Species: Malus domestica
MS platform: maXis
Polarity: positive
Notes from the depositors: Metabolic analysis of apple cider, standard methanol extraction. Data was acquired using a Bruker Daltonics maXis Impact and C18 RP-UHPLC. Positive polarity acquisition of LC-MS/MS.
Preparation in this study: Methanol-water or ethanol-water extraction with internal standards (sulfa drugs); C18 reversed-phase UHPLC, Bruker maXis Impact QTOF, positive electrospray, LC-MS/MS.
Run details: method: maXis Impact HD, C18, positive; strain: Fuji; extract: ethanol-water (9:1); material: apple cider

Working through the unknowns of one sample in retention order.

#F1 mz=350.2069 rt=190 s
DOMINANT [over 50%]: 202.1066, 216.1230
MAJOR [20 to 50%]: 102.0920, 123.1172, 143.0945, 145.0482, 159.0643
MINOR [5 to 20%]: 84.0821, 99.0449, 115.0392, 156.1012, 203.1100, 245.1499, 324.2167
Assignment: C18H28N3O4+; most likely C18H27N3O4 as [M+H]+. No structure assigned. A better scan would help confirm this.
Assigned peaks: m/z 102.0920 C5H12NO+ | m/z 115.0392 C5H7O3+ | m/z 123.1172 C9H15+ | m/z 145.0482 C6H9O4+ | m/z 156.1012 C8H14NO2+ | m/z 159.0643 C7H11O4+ | m/z 202.1066 C9H16NO4+ | m/z 216.1230 C10H18NO4+

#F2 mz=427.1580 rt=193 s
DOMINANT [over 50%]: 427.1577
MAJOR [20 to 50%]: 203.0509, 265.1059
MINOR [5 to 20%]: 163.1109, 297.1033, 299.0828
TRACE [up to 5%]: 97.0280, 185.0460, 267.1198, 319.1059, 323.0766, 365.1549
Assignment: C18H28NaO10+; most likely C18H28O10 as [M+Na]+. No structure assigned.

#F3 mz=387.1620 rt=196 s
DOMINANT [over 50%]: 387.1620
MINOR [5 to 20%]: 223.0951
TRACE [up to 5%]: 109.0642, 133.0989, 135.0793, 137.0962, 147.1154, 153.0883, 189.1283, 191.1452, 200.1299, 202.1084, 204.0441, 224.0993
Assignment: Composition C16H28NaO9+; not identified further. Another ion of the same compound would help confirm this.

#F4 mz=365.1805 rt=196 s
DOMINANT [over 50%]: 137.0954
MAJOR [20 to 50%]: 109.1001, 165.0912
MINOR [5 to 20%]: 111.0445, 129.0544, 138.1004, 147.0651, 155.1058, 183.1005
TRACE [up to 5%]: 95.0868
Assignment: C16H29O9+; most likely C16H28O9 as [M+H]+. No structure assigned.
Assigned peaks: m/z 109.1001 C8H13+ | m/z 111.0445 C6H7O2+ | m/z 129.0544 C6H9O3+ | m/z 137.0954 C9H13O+ | m/z 147.0651 C6H11O4+ | m/z 155.1058 C9H15O2+ | m/z 165.0912 C10H13O2+ | m/z 183.1005 C10H15O3+
Structure candidates for C16H28O9 [M+H]+, most likely first: CC(=CCCC(C)CC(=O)O)C(=O)OCC(O)C(O)C(O)C(O)CO (in silico) (12%) | something else (88%)

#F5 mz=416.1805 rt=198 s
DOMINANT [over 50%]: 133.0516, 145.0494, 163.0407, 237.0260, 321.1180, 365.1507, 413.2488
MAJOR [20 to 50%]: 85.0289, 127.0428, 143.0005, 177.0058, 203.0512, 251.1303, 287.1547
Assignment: Ion formula probably C19H27N3NaO6+. Another ion of the same compound would help confirm this.
Assigned peaks: m/z 85.0289 C4H5O2+ | m/z 133.0516 C8H7NO+• | m/z 145.0494 C6H9O4+ | m/z 203.0512 C6H12NaO6+ | m/z 237.0260 C10H7NO6+• | m/z 251.1303 C17H17NO+• | m/z 321.1180 C14H20NNaO6+•

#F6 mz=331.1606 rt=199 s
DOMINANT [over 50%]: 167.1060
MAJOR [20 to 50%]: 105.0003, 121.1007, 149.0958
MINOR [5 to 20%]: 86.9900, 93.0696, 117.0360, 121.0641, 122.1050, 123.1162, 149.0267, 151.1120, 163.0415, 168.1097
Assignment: Small ions: 149.0958 C10H13O+, 123.1162 C9H15+, 121.1007 C9H13+, 93.0696 C7H9+.

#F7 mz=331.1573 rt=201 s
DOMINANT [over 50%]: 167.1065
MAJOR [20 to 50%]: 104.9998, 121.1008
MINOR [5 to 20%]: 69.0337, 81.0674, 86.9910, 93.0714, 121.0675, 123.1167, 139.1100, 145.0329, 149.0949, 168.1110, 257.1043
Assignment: Small ions: 167.1065 C10H15O2+, 123.1167 C9H15+, 121.1008 C9H13+, 69.0337 C4H5O+.

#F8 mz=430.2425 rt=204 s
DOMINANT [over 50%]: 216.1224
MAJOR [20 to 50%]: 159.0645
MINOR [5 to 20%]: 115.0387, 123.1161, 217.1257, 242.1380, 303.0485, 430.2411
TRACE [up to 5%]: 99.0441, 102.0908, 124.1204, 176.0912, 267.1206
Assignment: [M+H]+ of C21H35NO8, probably COC(=O)CCC(=O)OCCN1C(C)(C)CC(OC(=O)CCC(=O)OC)CC1(C)C.
Assigned peaks: m/z 99.0441 C5H7O2+ | m/z 102.0908 C5H12NO+ | m/z 115.0387 C5H7O3+ (*C(=O)CCC(=O)OC) | m/z 123.1161 C9H15+ | m/z 159.0645 C7H11O4+ (*CCOC(=O)CCC(=O)OC) | m/z 216.1224 C10H18NO4+ | m/z 242.1380 C12H20NO4+ | m/z 430.2411 precursor
Structure candidates for C21H35NO8 [M+H]+, most likely first: COC(=O)CCC(=O)OCCN1C(C)(C)CC(OC(=O)CCC(=O)OC)CC1(C)C (78%) | something else (22%)
